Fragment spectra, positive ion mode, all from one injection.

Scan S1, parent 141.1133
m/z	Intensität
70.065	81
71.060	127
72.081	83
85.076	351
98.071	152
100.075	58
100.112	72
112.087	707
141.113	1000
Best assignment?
[M+H]+ of C6H12N4, probably Methenamine, C1N2CN3CN1CN(C2)C3. RT 9.8 min.
Ranked candidates for C6H12N4 [M+H]+: Methenamine, C1N2CN3CN1CN(C2)C3 (0.87) | not listed (0.13)
Peak assignments: m/z 70.065 C4H8N+ (loss of C2H5N3) | m/z 71.060 C3H7N2+ (loss of C3H6N2) | m/z 72.081 C4H10N+ (loss of C2H3N3) | m/z 85.076 C4H9N2+ (loss of C2H4N2) | m/z 98.071 C4H8N3+ (loss of C2H5N) | m/z 112.087 C5H10N3+ (loss of CH3N) | m/z 141.113 C6H13N4+ precursor

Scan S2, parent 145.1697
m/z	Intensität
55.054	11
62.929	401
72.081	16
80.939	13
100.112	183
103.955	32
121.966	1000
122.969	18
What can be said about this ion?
Ion C8H21N2+, likely [M+H]+ of C8H20N2; structure open. Much of the strong signal is not assigned to this ion. RT 9.9 min.

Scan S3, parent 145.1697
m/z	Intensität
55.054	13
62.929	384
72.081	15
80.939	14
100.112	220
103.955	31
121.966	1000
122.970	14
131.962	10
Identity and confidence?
Ion C8H21N2+, likely [M+H]+ of C8H20N2; structure open. Much of the strong signal is not assigned to this ion. RT 9.8 min.

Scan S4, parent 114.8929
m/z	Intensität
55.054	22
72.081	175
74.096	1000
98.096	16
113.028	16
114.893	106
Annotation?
No formula scored well. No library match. RT 9.8 min.

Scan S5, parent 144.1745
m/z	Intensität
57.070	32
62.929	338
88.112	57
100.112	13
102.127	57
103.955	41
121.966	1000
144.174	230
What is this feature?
Ion formula probably C9H22N+. Much of the strong signal is not assigned to this ion. RT 9.8 min.

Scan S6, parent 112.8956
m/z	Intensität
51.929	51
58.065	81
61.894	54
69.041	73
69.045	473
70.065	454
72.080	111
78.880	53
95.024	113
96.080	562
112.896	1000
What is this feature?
No formula scored well. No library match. RT 9.9 min.

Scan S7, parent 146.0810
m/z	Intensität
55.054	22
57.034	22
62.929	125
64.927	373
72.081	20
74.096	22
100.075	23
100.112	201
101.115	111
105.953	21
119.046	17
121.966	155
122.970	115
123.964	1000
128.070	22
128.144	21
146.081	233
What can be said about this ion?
Ion formula probably C6H12NO3+. This spectrum alone may not be enough to confirm it. Much of the strong signal is not assigned to this ion. RT 9.8 min.

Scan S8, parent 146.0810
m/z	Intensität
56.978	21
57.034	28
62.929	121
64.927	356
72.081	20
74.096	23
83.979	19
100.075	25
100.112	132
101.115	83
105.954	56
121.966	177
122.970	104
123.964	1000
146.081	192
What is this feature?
Ion formula probably C6H12NO3+. This spectrum alone may not be enough to confirm it. Much of the strong signal is not assigned to this ion. RT 9.9 min.

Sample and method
Organism: Mus musculus
Instrument: Q Exactive
Method: Q Exactive
Material: feces
Strain: C57BL/6J
Title: Hyperglycemic Gut Antibiotic Resilience
